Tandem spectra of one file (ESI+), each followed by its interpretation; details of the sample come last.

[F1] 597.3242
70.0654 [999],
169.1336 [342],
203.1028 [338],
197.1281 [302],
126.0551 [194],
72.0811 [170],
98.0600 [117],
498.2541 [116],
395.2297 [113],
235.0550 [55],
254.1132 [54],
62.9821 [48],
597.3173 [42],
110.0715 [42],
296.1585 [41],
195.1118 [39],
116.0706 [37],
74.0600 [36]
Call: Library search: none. No formula scored well. Small ions: 169.1336 C9H17N2O+, 126.0551 C6H8NO2+, 98.0600 C5H8NO+, 72.0811 C4H10N+, 70.0654 C4H8N+. Possible markers: 70.0654 (proline immonium). RT 1.0 min.

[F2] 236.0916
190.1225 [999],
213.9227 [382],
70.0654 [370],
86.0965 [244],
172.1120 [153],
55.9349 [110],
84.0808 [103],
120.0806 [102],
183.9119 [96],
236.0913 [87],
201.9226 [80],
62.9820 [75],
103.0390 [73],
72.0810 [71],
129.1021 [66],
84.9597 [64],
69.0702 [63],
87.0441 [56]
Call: Ion formula probably C12H14NO4+. Another ion of the same compound would help confirm this. Much of the strong signal is not assigned to this ion. RT 1.2 min.

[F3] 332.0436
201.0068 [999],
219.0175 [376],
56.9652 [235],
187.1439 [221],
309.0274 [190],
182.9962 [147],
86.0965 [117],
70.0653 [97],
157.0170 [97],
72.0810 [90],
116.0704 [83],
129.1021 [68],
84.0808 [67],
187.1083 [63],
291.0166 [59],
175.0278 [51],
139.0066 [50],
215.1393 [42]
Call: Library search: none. No formula scored well. Small ions: 129.1021 C6H13N2O+, 116.0704 C5H10NO2+, 86.0965 C5H12N+, 84.0808 C5H10N+, 72.0810 C4H10N+, 70.0653 C4H8N+. RT 1.8 min.

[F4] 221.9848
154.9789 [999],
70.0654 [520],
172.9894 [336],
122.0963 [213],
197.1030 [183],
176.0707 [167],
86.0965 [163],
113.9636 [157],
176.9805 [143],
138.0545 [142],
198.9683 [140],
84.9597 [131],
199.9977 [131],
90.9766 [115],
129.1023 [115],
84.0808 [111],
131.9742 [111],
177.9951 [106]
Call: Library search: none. No formula scored well. Losses from the precursor: CO2 to 177.9951. RT 1.8 min.

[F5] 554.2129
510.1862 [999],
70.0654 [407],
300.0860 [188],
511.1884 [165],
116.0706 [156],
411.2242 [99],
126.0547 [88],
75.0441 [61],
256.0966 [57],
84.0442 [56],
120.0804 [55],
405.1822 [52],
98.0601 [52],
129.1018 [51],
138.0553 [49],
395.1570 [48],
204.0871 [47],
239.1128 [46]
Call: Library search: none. Ranked ion formulas (unconfirmed): C28H32N3O9+, score 0.12. Small ions: 126.0547 C6H8NO2+, 120.0804 C8H10N+, 116.0706 C5H10NO2+, 98.0601 C5H8NO+, 84.0442 C4H6NO+, 75.0441 C3H7O2+, 70.0654 C4H8N+. Possible markers: 70.0654 (proline immonium). RT 2.0 min.

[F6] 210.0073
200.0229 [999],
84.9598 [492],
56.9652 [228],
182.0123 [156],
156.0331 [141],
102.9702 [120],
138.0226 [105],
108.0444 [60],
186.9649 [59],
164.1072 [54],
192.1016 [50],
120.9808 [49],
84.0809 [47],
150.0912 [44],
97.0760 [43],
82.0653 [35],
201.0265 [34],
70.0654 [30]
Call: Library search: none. No formula scored well. Losses from the precursor: CO to 182.0123. RT 2.0 min.

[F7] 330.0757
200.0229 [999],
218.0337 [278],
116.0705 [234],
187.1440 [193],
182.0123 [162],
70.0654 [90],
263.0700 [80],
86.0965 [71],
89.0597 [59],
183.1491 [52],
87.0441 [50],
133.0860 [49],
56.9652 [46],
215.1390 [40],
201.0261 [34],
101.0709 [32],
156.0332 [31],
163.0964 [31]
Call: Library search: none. No formula scored well. Small ions: 116.0705 C5H10NO2+, 89.0597 C4H9O2+, 87.0441 C4H7O2+, 86.0965 C5H12N+, 70.0654 C4H8N+. RT 2.0 min.

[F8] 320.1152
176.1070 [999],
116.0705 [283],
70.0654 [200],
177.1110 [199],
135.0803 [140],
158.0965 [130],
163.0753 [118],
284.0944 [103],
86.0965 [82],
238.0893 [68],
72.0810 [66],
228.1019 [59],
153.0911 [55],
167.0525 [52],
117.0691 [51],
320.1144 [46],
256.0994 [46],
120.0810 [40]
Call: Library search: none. Ranked ion formulas (unconfirmed): C13H22NO6S+, score 0.49; C15H19N3O3P+, score 0.17. Losses from the precursor: 2 H2O to 284.0944. Small ions: 158.0965 C11H12N+, 135.0803 C9H11O+, 117.0691 C9H9+, 116.0705 C5H10NO2+, 86.0965 C5H12N+, 72.0810 C4H10N+, 70.0654 C4H8N+. Possible markers: 70.0654 (proline immonium). RT 2.4 min.

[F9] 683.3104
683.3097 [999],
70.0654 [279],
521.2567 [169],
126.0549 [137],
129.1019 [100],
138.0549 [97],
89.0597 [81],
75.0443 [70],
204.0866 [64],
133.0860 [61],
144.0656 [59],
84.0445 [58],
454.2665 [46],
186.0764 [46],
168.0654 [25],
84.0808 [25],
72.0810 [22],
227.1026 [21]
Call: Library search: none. No formula scored well. Losses from the precursor: C6H10O5 to 521.2567. Small ions: 168.0654 C8H10NO3+, 144.0656 C6H10NO3+, 138.0549 C7H8NO2+, 126.0549 C6H8NO2+, 89.0597 C4H9O2+, 84.0808 C5H10N+, 84.0445 C4H6NO+, 75.0443 C3H7O2+, 72.0810 C4H10N+, 70.0654 C4H8N+. Possible markers: 89.0597 (polyethylene glycol unit), 84.0445 (glutamate or glutamine fragment), 70.0654 (proline immonium). RT 2.5 min.

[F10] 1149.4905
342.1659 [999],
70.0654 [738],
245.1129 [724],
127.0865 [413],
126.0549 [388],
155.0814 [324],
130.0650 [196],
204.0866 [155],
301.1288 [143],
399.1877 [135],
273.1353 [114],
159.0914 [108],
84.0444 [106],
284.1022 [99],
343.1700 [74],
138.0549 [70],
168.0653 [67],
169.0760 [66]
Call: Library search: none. No formula scored well. Small ions: 168.0653 C8H10NO3+, 159.0914 C10H11N2+, 155.0814 C7H11N2O2+, 138.0549 C7H8NO2+, 130.0650 C9H8N+, 127.0865 C6H11N2O+, 126.0549 C6H8NO2+, 84.0444 C4H6NO+, 70.0654 C4H8N+. Possible markers: 130.0650 (indole methylene), 70.0654 (proline immonium). RT 2.6 min.

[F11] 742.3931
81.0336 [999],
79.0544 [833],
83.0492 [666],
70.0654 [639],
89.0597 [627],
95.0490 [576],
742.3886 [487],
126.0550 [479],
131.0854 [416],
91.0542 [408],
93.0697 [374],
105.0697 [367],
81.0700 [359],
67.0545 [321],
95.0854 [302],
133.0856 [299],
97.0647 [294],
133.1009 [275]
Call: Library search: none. Ranked ion formulas (unconfirmed): C44H56NO9+, score 0.29. Small ions: 131.0854 C10H11+, 126.0550 C6H8NO2+, 105.0697 C8H9+, 97.0647 C6H9O+, 95.0854 C7H11+, 95.0490 C6H7O+, 93.0697 C7H9+, 91.0542 C7H7+, 89.0597 C4H9O2+, 83.0492 C5H7O+, 81.0700 C6H9+, 81.0336 C5H5O+, 79.0544 C6H7+, 70.0654 C4H8N+, 67.0545 C5H7+. Possible markers: 91.0542 (benzyl or tropylium), 89.0597 (polyethylene glycol unit), 70.0654 (proline immonium). RT 3.1 min.

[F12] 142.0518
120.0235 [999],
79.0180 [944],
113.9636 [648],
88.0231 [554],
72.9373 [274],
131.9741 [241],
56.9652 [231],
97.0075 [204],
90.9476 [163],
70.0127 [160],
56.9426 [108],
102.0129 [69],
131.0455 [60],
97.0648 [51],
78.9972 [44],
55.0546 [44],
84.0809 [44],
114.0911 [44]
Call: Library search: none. No formula scored well. Small ions: 79.0180 C5H3O+. RT 3.2 min.

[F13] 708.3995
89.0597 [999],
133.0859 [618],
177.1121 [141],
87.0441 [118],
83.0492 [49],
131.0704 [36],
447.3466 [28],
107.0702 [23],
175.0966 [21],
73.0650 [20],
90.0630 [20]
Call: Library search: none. Ranked ion formulas (unconfirmed): C30H62NO17+, score 0.20. Small ions: 89.0597 C4H9O2+, 87.0441 C4H7O2+. Possible markers: 89.0597 (polyethylene glycol unit). RT 3.2 min.

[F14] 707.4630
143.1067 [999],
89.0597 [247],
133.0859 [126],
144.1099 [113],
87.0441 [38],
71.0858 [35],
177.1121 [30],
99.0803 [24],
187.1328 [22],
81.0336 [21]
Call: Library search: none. Ranked ion formulas (unconfirmed): C40H68O8P+, score 0.44. Small ions: 143.1067 C8H15O2+, 89.0597 C4H9O2+. Possible markers: 89.0597 (polyethylene glycol unit). RT 4.6 min.

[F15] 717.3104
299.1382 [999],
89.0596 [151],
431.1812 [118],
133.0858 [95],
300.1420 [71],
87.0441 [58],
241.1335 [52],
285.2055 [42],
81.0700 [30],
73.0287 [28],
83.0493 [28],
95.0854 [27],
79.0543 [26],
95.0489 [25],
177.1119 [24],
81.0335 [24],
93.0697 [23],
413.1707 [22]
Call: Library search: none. No formula scored well. Small ions: 89.0596 C4H9O2+, 87.0441 C4H7O2+. Possible markers: 89.0596 (polyethylene glycol unit). RT 5.4 min.

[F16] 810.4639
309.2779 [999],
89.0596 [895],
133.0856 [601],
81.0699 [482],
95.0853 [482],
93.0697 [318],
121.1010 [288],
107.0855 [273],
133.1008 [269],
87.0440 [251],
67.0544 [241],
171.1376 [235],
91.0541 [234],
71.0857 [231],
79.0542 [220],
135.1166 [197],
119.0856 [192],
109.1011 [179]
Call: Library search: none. No formula scored well. Small ions: 135.1166 C10H15+, 121.1010 C9H13+, 119.0856 C9H11+, 109.1011 C8H13+, 107.0855 C8H11+, 95.0853 C7H11+, 93.0697 C7H9+, 91.0541 C7H7+, 89.0596 C4H9O2+, 87.0440 C4H7O2+, 81.0699 C6H9+, 79.0542 C6H7+, 71.0857 C5H11+, 67.0544 C5H7+. Possible markers: 91.0541 (benzyl or tropylium), 89.0596 (polyethylene glycol unit). RT 7.9 min.

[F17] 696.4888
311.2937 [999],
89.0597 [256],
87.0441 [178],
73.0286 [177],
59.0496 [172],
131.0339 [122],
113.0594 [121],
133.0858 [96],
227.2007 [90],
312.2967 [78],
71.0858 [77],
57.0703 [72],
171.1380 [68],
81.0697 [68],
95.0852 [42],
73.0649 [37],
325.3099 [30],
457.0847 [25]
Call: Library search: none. Ranked ion formulas (unconfirmed): C35H70NO12+, score 0.52. If right, neutral C35H66O12, [M+NH4]+. If C35H70NO12+: fragments: 311.2937 C20H39O2+, 227.2007 C14H27O2+, 171.1380 C10H19O2+, 131.0339 C5H7O4+, 113.0594 C6H9O2+, 95.0852 C7H11+, 89.0597 C4H9O2+, 87.0441 C4H7O2+, 81.0697 C6H9+, 73.0286 C3H5O2+, 71.0858 C5H11+, 59.0496 C3H7O+, 57.0703 C4H9+. RT 8.8 min.

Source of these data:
Sample origin: Homo sapiens
Acquired on: Q Exactive
Study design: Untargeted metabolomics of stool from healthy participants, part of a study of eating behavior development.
Extract: ethanol-water (9:1)
Method: C18 RP-UHPLC, Q Exactive, positive mode
Clinical group: healthy
Material: stool
Title: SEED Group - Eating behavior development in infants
